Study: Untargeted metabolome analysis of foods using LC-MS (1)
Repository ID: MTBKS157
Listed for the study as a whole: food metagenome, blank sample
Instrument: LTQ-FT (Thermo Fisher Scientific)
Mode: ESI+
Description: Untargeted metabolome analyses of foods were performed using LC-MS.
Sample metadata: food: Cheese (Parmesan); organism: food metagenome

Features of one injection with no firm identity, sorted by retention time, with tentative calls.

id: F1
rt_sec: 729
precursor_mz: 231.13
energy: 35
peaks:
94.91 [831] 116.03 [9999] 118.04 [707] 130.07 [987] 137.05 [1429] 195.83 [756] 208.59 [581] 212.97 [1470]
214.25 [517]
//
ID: Best ion formula, uncertain: C10H19N2O4+. This spectrum alone may not be enough to confirm it.

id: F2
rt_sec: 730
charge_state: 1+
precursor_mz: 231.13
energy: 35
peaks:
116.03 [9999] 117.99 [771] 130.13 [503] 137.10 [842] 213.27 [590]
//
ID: Best ion formula, uncertain: C10H19N2O4+. This spectrum alone may not be enough to confirm it. Estimated probability 0.77.
Ranked candidates for C10H18N2O4 [M+H]+: valerylglutamine, CCCCC(=O)NC(CCC(N)=O)C(=O)O, p=21% | isovalerylglutamine, CC(C)CC(=O)NC(CCC(N)=O)C(=O)O, p=7% | other, p=72%

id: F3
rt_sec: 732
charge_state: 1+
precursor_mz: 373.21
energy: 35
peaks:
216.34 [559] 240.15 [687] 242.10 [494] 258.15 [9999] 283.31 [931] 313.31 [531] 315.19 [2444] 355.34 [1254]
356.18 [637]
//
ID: Best ion formula, uncertain: C16H29N4O6+. This spectrum alone may not be enough to confirm it. Estimated probability 0.53.

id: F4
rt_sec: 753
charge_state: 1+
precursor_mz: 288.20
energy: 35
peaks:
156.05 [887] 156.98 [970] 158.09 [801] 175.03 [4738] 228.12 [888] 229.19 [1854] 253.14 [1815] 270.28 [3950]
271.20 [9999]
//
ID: Best ion formula, uncertain: C12H26N5O3+. This spectrum alone may not be enough to confirm it.

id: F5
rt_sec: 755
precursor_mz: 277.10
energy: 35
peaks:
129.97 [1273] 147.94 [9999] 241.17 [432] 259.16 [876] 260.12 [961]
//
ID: Best ion formula, uncertain: C10H17N2O7+. This spectrum alone may not be enough to confirm it.

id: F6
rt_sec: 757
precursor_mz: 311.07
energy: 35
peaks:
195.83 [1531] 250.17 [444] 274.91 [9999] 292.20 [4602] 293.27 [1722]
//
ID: Best ion formula, uncertain: C12H16NaO8+. This spectrum alone may not be enough to confirm it.

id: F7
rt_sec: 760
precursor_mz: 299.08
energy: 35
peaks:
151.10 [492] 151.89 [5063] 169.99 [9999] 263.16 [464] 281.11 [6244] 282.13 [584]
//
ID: Best ion formula, uncertain: C10H16N2NaO7+. This spectrum alone may not be enough to confirm it.

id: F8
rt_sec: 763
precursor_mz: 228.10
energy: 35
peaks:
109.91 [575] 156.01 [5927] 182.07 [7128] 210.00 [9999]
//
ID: Best ion formula, uncertain: C9H14N3O4+. This spectrum alone may not be enough to confirm it.

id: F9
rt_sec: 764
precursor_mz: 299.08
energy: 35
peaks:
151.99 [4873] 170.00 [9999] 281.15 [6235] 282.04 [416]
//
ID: Best ion formula, uncertain: C10H16N2NaO7+. This spectrum alone may not be enough to confirm it.

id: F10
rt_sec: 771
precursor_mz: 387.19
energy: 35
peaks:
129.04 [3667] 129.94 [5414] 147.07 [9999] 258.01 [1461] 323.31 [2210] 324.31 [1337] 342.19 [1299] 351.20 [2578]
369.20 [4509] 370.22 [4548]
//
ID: Best ion formula, uncertain: C16H27N4O7+. This spectrum alone may not be enough to confirm it.

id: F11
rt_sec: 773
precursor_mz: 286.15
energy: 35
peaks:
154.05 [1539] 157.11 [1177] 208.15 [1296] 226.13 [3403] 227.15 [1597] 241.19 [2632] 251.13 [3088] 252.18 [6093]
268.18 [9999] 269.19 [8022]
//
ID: Best ion formula, uncertain: C11H20N5O4+. This spectrum alone may not be enough to confirm it.

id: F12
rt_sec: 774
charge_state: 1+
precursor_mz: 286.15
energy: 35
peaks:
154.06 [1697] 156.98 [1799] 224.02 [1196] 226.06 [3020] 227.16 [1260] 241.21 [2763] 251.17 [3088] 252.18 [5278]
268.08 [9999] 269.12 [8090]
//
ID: Best ion formula, uncertain: C11H20N5O4+. This spectrum alone may not be enough to confirm it.

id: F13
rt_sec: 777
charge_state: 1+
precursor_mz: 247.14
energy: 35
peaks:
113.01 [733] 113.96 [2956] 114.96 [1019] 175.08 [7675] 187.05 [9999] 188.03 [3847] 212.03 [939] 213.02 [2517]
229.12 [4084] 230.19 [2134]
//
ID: Best ion formula, uncertain: C9H19N4O4+. This spectrum alone may not be enough to confirm it.

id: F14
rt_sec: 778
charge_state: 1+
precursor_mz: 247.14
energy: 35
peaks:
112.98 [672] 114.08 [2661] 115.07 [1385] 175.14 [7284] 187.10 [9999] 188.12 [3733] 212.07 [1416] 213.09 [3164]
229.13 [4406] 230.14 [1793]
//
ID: Best ion formula, uncertain: C9H19N4O4+. This spectrum alone may not be enough to confirm it.

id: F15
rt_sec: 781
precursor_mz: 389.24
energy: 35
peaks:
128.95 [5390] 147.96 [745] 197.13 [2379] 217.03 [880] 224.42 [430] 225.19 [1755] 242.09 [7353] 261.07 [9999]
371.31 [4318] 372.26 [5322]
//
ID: Best ion formula, uncertain: C17H33N4O6+. This spectrum alone may not be enough to confirm it.
